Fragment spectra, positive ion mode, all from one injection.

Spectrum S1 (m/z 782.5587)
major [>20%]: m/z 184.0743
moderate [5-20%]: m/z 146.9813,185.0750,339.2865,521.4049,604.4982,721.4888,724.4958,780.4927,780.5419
No annotation. Retention time: 8.1 min.

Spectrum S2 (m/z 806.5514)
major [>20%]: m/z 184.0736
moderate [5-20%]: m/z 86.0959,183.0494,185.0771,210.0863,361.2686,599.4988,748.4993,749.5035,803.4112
Low-mass fragments fit 86.0959 C5H12N+. Retention time: 8.9 min.

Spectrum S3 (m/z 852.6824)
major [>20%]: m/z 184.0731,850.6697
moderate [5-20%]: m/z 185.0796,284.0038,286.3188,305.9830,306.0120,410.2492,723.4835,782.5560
Ion C50H95NO7P+, likely [M+H]+ of C50H94NO7P; structure open. Retention time: 10.0 min.
Peaks:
185.0796 C9H13O4+
184.0731 C5H15NO4P+

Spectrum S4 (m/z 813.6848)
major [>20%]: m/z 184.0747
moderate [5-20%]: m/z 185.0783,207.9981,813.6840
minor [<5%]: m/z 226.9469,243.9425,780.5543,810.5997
Probably SM 42:2;O2, C47H93N2O6P, as [M+H]+. Retention time: 13.2 min.

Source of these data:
Source given for the study: Homo sapiens
Mass spectrometer: maXis
Preparation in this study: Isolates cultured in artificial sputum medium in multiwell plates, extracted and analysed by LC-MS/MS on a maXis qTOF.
Medium: artificial sputum medium
Material: culture
Title: CF Strains ASM Media
